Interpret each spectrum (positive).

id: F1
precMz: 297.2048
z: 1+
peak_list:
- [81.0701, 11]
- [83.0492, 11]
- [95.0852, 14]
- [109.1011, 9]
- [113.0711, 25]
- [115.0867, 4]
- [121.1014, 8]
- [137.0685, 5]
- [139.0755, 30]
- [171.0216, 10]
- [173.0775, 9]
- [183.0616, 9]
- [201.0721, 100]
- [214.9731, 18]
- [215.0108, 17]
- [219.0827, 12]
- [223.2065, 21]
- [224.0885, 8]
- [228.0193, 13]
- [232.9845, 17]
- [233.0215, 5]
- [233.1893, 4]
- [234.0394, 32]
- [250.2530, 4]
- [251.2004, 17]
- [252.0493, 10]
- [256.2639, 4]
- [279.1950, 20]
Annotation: Composition C17H29O4+; not identified further. A better scan would help confirm this. Much of the strong signal is not assigned to this ion. Elutes at 5.9 min.

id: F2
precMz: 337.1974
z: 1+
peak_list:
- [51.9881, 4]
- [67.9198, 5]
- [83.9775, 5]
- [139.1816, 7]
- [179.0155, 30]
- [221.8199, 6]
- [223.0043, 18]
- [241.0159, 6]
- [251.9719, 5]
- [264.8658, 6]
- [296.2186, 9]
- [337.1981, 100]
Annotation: Composition C17H30NaO5+; not identified further. Another ion of the same compound would help confirm this. Elutes at 5.9 min.

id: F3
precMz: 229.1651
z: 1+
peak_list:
- [113.9639, 15]
- [115.0866, 100, "C5H11N2O+"]
- [131.9742, 9]
- [164.9846, 37]
- [187.0164, 4]
- [188.0002, 18]
- [199.0929, 3]
- [205.9879, 5]
- [209.0598, 23]
Annotation: Composition C10H21N4O2+; not identified further. A better scan would help confirm this. Estimated probability 0.97. Elutes at 5.9 min.

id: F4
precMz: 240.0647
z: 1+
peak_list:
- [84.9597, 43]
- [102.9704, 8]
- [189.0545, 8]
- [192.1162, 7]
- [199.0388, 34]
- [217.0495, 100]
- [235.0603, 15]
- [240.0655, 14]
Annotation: Likely calcium adduct ion: CaC8H14N3O3+. Estimated probability 0.84. Elutes at 5.9 min.

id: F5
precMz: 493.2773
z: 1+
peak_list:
- [59.9249, 7]
- [73.9186, 7]
- [87.0831, 7]
- [99.0439, 11, "C5H7O2+"]
- [133.1008, 7, "C10H13+"]
- [185.1330, 15, "C14H17+"]
- [201.1627, 14, "C15H21+"]
- [237.1637, 9, "C18H21+"]
- [255.1740, 8, "C18H23O+"]
- [283.1694, 100, "C19H23O2+"]
- [301.1803, 96, "C19H25O3+"]
- [319.1904, 14, "C19H27O4+"]
Annotation: Likely formula C27H40O8 ([M+H]+, ion C27H41O8+). Estimated probability 0.73. Elutes at 5.9 min.
Structure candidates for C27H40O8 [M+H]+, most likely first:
  0.10 CC1C2C(CC3C4CC(=O)C5(O)CC(O)C(O)CC5(C)C4CCC32C)OC12CCC(C(=O)O)CO2 (in silico)
  0.90 something else

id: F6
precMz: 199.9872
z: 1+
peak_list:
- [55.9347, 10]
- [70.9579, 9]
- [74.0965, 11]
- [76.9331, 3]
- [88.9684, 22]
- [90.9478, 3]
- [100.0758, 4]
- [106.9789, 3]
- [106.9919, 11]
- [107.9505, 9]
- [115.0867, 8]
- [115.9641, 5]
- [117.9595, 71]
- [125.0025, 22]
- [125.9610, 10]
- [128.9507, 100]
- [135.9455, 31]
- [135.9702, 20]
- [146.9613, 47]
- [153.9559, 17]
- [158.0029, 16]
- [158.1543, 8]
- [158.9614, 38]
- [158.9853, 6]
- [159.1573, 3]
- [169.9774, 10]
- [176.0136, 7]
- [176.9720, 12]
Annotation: Likely inorganic or metal-containing ion. Estimated probability 0.80. Elutes at 5.9 min.

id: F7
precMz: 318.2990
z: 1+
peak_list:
- [56.0498, 3, "C3H6N+"]
- [57.0701, 2, "C4H9+"]
- [58.0655, 4, "C3H8N+"]
- [60.0447, 2, "C2H6NO+"]
- [71.0856, 2, "C5H11+"]
- [74.0600, 7, "C3H8NO+"]
- [86.0599, 2, "C4H8NO+"]
- [88.0757, 3, "C4H10NO+"]
- [118.0863, 4, "C5H12NO2+"]
- [122.0812, 10, "C4H12NO3+"]
- [256.2628, 1]
- [270.2789, 35, "C17H36NO+ loss of CH4O2"]
- [300.2890, 3, "C18H38NO2+ loss of H2O"]
- [318.3000, 100, "C18H40NO3+ precursor"]
Annotation: [M+H]+ of C18H39NO3; a weak lead is N,N-bis(2-hydroxyethyl)tetradecan-1-amine oxide, CCCCCCCCCCCCCC[N+]([O-])(CCO)CCO or something close to it. Estimated probability 0.68. Elutes at 6.0 min.
Structure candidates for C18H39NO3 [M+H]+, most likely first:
  0.68 N,N-bis(2-hydroxyethyl)tetradecan-1-amine oxide, CCCCCCCCCCCCCC[N+]([O-])(CCO)CCO
  0.32 something else

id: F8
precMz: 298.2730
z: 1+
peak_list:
- [57.0703, 14, "C4H9+"]
- [69.0700, 30, "C5H9+"]
- [71.0856, 12, "C5H11+"]
- [81.0699, 28, "C6H9+"]
- [83.0855, 21, "C6H11+"]
- [93.0700, 15, "C7H9+"]
- [95.0855, 37, "C7H11+"]
- [97.1011, 29, "C7H13+"]
- [107.0854, 7, "C8H11+"]
- [109.1011, 27, "C8H13+"]
- [111.1169, 14, "C8H15+"]
- [113.0709, 17]
- [123.1166, 16, "C9H15+"]
- [135.1170, 7, "C10H15+"]
- [137.0686, 16]
- [147.1169, 13, "C11H15+"]
- [155.1434, 16, "C10H19O+"]
- [189.0166, 7]
- [201.0718, 83]
- [202.0727, 29]
- [203.0695, 7]
- [216.0292, 12]
- [216.9725, 18]
- [234.0396, 100]
- [245.2261, 16, "C18H29+ loss of 2 H2O + NH3"]
- [252.0496, 20]
- [257.0555, 7]
- [263.2365, 12, "C18H31O+ loss of H2O + NH3"]
Annotation: Likely formula C18H32O2 ([M+NH4]+, ion C18H36NO2+). Estimated probability 0.75. Elutes at 6.0 min.

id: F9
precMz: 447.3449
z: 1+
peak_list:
- [85.0648, 6, "C5H9O+"]
- [99.0439, 4, "C5H7O2+"]
- [99.0806, 16, "C6H11O+"]
- [101.0598, 6, "C5H9O2+"]
- [107.0857, 5, "C8H11+"]
- [109.1011, 6, "C8H13+"]
- [113.0597, 10, "C6H9O2+"]
- [121.1013, 10, "C9H13+"]
- [135.1167, 6, "C10H15+"]
- [145.1012, 4, "C11H13+"]
- [147.1167, 14, "C11H15+"]
- [159.1167, 6, "C12H15+"]
- [161.1321, 6, "C12H17+"]
- [251.1791, 5]
- [253.1948, 24]
- [254.1981, 24]
- [255.2110, 47, "C19H27+"]
- [269.1898, 55]
- [271.2059, 32, "C19H27O+"]
- [272.2097, 22]
- [273.2213, 35, "C19H29O+"]
- [287.2003, 100, "C19H27O2+"]
- [289.2153, 10, "C19H29O2+"]
- [371.2584, 12]
- [403.1849, 12]
- [404.1885, 6]
- [411.2899, 6]
- [429.2949, 5]
Annotation: Tentative composition C28H47O4+. Estimated probability 0.51. Elutes at 6.0 min.

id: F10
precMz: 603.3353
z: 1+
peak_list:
- [97.1014, 9, "C7H13+"]
- [125.0961, 55, "C8H13O+"]
- [143.1062, 6, "C8H15O2+"]
- [153.0910, 21, "C9H13O2+"]
- [159.1032, 5]
- [171.1010, 10, "C9H15O3+"]
- [171.1371, 17, "C10H19O2+"]
- [189.1123, 77, "C9H17O4+"]
- [227.1275, 100, "C12H19O4+"]
- [245.1388, 17, "C12H21O5+"]
- [257.8165, 5]
- [270.9582, 5]
- [287.1634, 5, "C18H23O3+"]
- [340.0831, 5]
- [379.2123, 7, "C21H31O6+"]
- [397.2219, 29, "C21H33O7+"]
- [415.2292, 15]
- [429.1916, 6]
- [451.3483, 5]
Annotation: Tentative composition C30H51O12+. Elutes at 6.0 min.

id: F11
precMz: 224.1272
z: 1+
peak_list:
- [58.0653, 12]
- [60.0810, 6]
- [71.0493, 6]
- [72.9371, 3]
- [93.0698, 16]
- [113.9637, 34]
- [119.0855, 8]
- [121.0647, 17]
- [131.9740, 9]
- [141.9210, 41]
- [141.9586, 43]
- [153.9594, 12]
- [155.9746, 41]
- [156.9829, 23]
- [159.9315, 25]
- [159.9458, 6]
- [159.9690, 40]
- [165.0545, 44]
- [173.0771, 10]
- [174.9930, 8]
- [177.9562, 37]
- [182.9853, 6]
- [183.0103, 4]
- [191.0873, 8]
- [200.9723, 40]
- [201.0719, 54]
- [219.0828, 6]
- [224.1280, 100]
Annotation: Tentative composition C12H18NO3+. Much of the strong signal is not assigned to this ion. Elutes at 6.1 min.

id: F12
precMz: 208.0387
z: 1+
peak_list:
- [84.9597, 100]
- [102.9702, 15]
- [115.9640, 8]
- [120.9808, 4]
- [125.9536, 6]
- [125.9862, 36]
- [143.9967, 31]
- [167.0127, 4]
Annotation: Likely calcium adduct ion: CaC7H10N3O2+. Estimated probability 0.80. Elutes at 6.1 min.

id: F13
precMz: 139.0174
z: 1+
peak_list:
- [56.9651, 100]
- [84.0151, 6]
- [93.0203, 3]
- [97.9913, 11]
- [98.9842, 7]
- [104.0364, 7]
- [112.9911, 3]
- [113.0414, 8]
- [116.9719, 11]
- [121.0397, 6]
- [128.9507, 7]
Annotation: Likely calcium adduct ion: CaC4H7N2O+. Estimated probability 0.92. Elutes at 6.1 min.

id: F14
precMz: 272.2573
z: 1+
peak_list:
- [57.0702, 19, "C4H9+"]
- [62.0603, 7, "C2H8NO+"]
- [71.0856, 14, "C5H11+"]
- [74.0601, 4, "C3H8NO+"]
- [76.0393, 22, "C2H6NO2+"]
- [85.1012, 8, "C6H13+"]
- [113.0710, 14]
- [188.0229, 2]
- [226.2527, 43, "C15H32N+ loss of CH2O2"]
- [230.2481, 1]
- [231.0556, 2]
- [232.0145, 4]
- [253.1950, 4]
- [254.1969, 1]
- [254.2471, 8, "C16H32NO+ loss of H2O"]
- [255.2316, 3, "C16H31O2+ loss of NH3"]
- [272.2583, 100, "C16H34NO2+ precursor"]
Annotation: [M+H]+ of C16H33NO2; a weak lead is 2-(tetradecylamino)acetic acid, CCCCCCCCCCCCCCNCC(=O)O or something close to it. Class: Carboxylic acids and derivatives. Estimated probability 0.50. Elutes at 6.1 min.
Structure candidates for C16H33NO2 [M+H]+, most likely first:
  0.50 2-(tetradecylamino)acetic acid, CCCCCCCCCCCCCCNCC(=O)O
  0.50 something else

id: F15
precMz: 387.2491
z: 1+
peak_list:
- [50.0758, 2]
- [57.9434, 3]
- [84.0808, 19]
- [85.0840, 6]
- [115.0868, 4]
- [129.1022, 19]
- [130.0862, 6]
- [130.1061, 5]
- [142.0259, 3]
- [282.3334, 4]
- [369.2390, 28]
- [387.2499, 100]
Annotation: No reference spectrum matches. Formula candidates: C20H31N6O2+, score 0.28. Mass differences fit H2O to 369.2390. Small ions: 130.0862 C6H12NO2+, 129.1022 C6H13N2O+, 115.0868 C5H11N2O+, 84.0808 C5H10N+. Possible markers: 84.0808 (lysine or pipecolate immonium). Elutes at 6.2 min.

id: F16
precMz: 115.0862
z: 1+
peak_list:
- [56.0498, 3, "C3H6N+ loss of C2H5NO"]
- [58.0654, 22, "C3H8N+ loss of C2H3NO"]
- [87.0917, 15, "C4H11N2+ loss of CO"]
- [115.0866, 100, "C5H11N2O+ precursor"]
Annotation: Likely formula C5H10N2O ([M+H]+, ion C5H11N2O+). Estimated probability 0.90. Elutes at 6.2 min.
Structure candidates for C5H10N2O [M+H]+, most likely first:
  0.34 1,3-Dimethyl-2-imidazolidinone, CN1CCN(C)C1=O
  0.07 1-methylpiperazin-2-one, CN1CCNCC1=O
  0.59 something else

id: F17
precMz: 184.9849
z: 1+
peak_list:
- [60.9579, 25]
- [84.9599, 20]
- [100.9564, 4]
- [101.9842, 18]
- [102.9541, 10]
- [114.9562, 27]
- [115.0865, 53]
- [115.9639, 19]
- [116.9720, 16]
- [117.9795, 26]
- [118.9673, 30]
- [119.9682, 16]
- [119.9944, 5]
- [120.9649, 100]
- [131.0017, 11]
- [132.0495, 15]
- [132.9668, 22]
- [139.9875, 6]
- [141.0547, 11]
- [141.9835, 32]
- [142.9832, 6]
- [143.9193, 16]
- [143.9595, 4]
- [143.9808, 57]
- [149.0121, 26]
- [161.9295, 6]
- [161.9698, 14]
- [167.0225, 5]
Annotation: Likely inorganic or metal-containing ion. Estimated probability 0.80. Elutes at 6.2 min.

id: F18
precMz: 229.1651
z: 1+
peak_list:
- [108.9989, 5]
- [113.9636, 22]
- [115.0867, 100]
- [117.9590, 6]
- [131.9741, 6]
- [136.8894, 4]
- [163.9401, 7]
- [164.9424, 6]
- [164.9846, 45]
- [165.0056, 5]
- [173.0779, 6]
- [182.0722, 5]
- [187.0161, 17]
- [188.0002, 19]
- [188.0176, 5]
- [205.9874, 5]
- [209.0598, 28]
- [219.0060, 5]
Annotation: Composition C10H21N4O2+; not identified further. Elutes at 6.2 min.

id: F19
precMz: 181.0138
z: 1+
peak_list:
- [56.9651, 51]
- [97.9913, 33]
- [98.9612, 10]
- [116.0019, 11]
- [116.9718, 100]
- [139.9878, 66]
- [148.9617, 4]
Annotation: Likely inorganic or metal-containing ion. Estimated probability 0.80. Elutes at 6.2 min.

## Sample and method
Source: Equus quagga boehmi
Acquired on: Q Exactive
Study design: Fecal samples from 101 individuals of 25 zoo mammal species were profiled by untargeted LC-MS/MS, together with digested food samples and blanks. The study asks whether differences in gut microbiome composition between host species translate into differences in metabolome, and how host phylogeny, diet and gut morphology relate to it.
Material: feces
Extract: 50% methanol
Method: LC-MS/MS, Q Exactive, DDA
Project: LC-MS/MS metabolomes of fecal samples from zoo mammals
